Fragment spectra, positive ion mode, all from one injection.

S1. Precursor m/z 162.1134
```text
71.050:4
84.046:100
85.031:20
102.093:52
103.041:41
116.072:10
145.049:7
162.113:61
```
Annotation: Tentative composition C7H16NO3+. A better scan would help confirm this. Some main peaks are unassigned, so the spectrum may be mixed. Observed at 16 s.

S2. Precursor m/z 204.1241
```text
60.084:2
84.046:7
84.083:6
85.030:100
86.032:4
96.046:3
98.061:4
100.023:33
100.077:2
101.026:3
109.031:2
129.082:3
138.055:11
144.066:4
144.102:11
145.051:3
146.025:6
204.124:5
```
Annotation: Composition C9H18NO4+; not identified further. A better scan would help confirm this. Some main peaks are unassigned, so the spectrum may be mixed. Observed at 16 s.

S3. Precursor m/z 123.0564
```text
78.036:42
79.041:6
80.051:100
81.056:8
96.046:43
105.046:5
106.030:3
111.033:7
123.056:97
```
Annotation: Precursor loses HCN to 96.046, HNCO to 80.051, CH3NO to 78.036. No formula scored well. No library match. Observed at 19 s.

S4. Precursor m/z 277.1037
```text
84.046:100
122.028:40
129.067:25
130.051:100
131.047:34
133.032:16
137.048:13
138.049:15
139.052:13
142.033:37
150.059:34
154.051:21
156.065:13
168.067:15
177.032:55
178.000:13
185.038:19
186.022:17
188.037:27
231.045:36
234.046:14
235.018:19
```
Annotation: Composition C10H17N2O7+; not identified further. A better scan would help confirm this. Some main peaks are unassigned, so the spectrum may be mixed. Observed at 20 s.

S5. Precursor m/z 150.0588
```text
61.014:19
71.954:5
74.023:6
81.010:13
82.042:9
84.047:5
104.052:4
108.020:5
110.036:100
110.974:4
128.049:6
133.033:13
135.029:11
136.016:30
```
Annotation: Tentative composition C5H12NO2S+. Some main peaks are unassigned, so the spectrum may be mixed. Observed at 20 s.

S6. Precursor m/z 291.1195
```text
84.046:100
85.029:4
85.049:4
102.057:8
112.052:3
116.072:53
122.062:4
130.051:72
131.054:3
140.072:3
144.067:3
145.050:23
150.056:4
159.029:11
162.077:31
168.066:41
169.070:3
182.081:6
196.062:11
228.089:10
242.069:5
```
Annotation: Likely formula C11H18N2O7 ([M+H]+, ion C11H19N2O7+). Likely class: Carboxylic acids and derivatives. Estimated probability 1.00. Observed at 23 s.
Structure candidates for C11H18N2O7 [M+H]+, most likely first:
- COC(=O)CCC(NC(=O)CCC(N)C(=O)O)C(=O)O (in silico), p=0.21
- COC(=O)C(N)CCC(=O)NC(CCC(=O)O)C(=O)O, p=0.03
- none of these, p=0.76
Peak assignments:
- 85.029 C4H5O2+
- 116.072 C5H10NO2+
- 130.051 C5H8NO3+
- 145.050 C6H9O4+
- 159.029 C6H7O5+
- 162.077 C6H12NO4+
- 168.066 C8H10NO3+
- 196.062 C9H10NO4+ (C2H9NO3 lost)
- 228.089 C10H14NO5+ (CH5NO2 lost)

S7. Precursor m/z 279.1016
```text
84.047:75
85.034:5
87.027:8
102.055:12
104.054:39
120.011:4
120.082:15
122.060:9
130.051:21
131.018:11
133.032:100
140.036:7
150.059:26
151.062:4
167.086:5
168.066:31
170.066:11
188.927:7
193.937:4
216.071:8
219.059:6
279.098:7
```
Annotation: Likely gamma-Glutamylmethionine, CSCCC(NC(=O)CCC(N)C(=O)O)C(=O)O (C10H18N2O5S, [M+H]+). Likely class: Carboxylic acids and derivatives. Estimated probability 0.76. Observed at 30 s.
Structure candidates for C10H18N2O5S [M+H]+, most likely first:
- gamma-Glutamylmethionine, CSCCC(NC(=O)CCC(N)C(=O)O)C(=O)O, p=0.76
- none of these, p=0.24
Peak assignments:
- 87.027 C4H7S+
- 102.055 C4H8NO2+
- 104.054 C4H10NS+
- 120.011 C3H6NO2S+
- 120.082 C8H10N+
- 122.060 C7H8NO+
- 130.051 C5H8NO3+
- 133.032 C5H9O2S+
- 150.059 C5H12NO2S+
- 167.086 C5H15N2O2S+
- 168.066 C8H10NO3+
- 216.071 C9H14NO3S+ (CH5NO2 lost)

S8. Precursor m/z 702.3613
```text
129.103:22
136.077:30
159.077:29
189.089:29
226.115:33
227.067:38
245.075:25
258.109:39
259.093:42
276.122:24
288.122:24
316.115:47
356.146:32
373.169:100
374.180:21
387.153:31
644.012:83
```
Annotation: Small ions: 136.077 C8H10NO+, 129.103 C6H13N2O+. Commonly read as 136.077 (tyrosine immonium), though other structures fit. No formula scored well. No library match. Observed at 212 s.

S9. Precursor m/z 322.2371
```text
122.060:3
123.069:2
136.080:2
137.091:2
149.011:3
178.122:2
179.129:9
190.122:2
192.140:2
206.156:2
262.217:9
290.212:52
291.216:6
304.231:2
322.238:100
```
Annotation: Likely formula C19H31NO3 ([M+H]+, ion C19H32NO3+). A better scan would help confirm this. Estimated probability 0.89. Observed at 291 s.
Structure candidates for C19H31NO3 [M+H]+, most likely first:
- Penicolinate D, COC(=O)c1ccc(CCCCCCCCCCC(C)O)cn1, p=0.09
- CCCCCCCCC1CCC(O)c2[nH]c(C)c(OC)c(=O)c21, p=0.03
- none of these, p=0.88
Peak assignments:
- 122.060 C7H8NO+
- 206.156 C13H20NO+
- 290.212 C18H28NO2+ (CH4O lost)
- 322.238 C19H32NO3+ (precursor)

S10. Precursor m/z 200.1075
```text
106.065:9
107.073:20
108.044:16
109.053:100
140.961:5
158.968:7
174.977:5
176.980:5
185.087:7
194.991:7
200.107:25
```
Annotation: Likely formula C13H13NO ([M+H]+, ion C13H14NO+). Likely class: Benzene and substituted derivatives. A better scan would help confirm this. Estimated probability 0.93. Observed at 307 s.
Peak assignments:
- 106.065 C7H8N+ (C6H6O lost)
- 107.073 C7H9N+•
- 109.053 C6H7NO+•
- 200.107 C13H14NO+ (precursor)

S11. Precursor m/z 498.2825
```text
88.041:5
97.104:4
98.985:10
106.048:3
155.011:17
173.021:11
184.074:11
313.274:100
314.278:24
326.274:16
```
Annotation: Composition C22H45NO9P+; not identified further. A better scan would help confirm this. Observed at 381 s.

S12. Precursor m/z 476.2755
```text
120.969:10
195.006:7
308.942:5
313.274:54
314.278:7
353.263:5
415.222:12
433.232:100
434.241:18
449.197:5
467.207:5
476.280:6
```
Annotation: Composition C21H44NNaO7P+; not identified further. Another ion of the same compound would help confirm this. Observed at 387 s.

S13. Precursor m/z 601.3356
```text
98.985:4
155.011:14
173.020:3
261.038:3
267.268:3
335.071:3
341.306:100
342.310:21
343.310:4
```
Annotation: Composition C27H54O12P+; not identified further. A better scan would help confirm this. Observed at 413 s.

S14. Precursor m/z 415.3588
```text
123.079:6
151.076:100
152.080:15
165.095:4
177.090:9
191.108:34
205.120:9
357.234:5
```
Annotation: Formula candidates: C28H47O2+ (score 0.59, explains 49%). Under C28H47O2+: peaks explained: 191.108 C12H15O2+, 151.076 C9H11O2+. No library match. Observed at 433 s.

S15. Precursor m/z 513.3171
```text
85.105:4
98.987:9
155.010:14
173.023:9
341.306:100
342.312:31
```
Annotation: Tentatively the lipid LPG 18:0 (C24H49O9P, [M+H]+). A better scan would help confirm this. Estimated probability 0.64. Observed at 439 s.
Peak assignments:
- 173.023 C3H10O6P+
- 341.306 C21H41O3+

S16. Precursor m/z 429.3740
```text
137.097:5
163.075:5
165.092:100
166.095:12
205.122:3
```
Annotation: Likely formula C29H48O2 ([M+H]+, ion C29H49O2+). Likely class: Prenol lipids. Estimated probability 0.85. Observed at 442 s.
Structure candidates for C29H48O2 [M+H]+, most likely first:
- Cc1c(C)c2c(c(C)c1O)CCC(C)(C=CCC(C)CCCC(C)CCCC(C)C)O2, p=0.19
- Cc1c(C)c2c(c(C)c1O)CCC(C)(CCCC(C)CCCC(C)CCC1CC1C)O2, p=0.05
- C=C(C)C(CCC(C)CCCC(C)C)CCC1(C)CCc2c(C)c(O)c(C)c(C)c2O1, p=0.04
- CCCCCCCCCCCCCC=CCC1(C)CCc2c(C)c(O)c(C)c(C)c2O1, p=0.03
- none of these, p=0.69
Peak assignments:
- 137.097 C9H13O+
- 165.092 C10H13O2+

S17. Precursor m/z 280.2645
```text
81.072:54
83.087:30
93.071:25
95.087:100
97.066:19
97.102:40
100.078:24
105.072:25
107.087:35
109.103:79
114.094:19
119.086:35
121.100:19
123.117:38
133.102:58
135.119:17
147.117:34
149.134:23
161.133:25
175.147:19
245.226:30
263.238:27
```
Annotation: Composition C18H34NO+; not identified further. A better scan would help confirm this. Some main peaks are unassigned, so the spectrum may be mixed. Observed at 449 s.

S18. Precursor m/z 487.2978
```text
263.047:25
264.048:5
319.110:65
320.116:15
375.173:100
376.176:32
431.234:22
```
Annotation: Tentative composition C29H44O4P+. A better scan would help confirm this. Observed at 463 s.

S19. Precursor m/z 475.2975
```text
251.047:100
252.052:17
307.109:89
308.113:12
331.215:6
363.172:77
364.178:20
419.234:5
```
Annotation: Composition C28H44O4P+; not identified further. A better scan would help confirm this. Observed at 475 s.

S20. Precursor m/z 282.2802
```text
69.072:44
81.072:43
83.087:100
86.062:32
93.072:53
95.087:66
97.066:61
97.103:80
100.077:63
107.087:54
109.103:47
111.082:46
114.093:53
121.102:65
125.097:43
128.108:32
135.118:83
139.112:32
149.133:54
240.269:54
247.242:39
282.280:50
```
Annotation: Composition C18H36NO+; not identified further. Likely class: Fatty Acyls. Estimated probability 1.00. Observed at 478 s.
Peak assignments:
- 97.066 C6H9O+
- 97.103 C7H13+
- 100.077 C5H10NO+
- 107.087 C8H11+
- 109.103 C8H13+
- 111.082 C7H11O+
- 114.093 C6H12NO+
- 121.102 C9H13+
- 125.097 C8H13O+
- 128.108 C7H14NO+
- 135.118 C10H15+
- 139.112 C9H15O+
- 149.133 C11H17+
- 282.280 C18H36NO+ (precursor)

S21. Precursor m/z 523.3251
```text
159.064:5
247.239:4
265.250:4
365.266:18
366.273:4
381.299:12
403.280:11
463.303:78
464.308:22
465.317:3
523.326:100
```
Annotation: Tentative composition C27H48NaO8+. A better scan would help confirm this. Observed at 524 s.

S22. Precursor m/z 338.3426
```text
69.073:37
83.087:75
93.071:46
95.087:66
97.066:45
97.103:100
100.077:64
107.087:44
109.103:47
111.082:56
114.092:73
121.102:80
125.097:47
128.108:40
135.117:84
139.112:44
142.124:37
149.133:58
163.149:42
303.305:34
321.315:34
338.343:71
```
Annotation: Likely formula C22H43NO ([M+H]+, ion C22H44NO+). Likely class: Fatty Acyls. Estimated probability 0.97. Observed at 555 s.
Peak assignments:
- 93.071 C7H9+
- 97.103 C7H13+
- 100.077 C5H10NO+
- 107.087 C8H11+
- 111.082 C7H11O+
- 114.092 C6H12NO+
- 121.102 C9H13+
- 125.097 C8H13O+
- 128.108 C7H14NO+
- 135.117 C10H15+
- 139.112 C9H15O+
- 142.124 C8H16NO+
- 149.133 C11H17+
- 163.149 C12H19+
- 303.305 C22H39+ (H2O + NH3 lost)
- 338.343 C22H44NO+ (precursor)

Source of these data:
Species: Mus musculus
Acquired on: impact
Study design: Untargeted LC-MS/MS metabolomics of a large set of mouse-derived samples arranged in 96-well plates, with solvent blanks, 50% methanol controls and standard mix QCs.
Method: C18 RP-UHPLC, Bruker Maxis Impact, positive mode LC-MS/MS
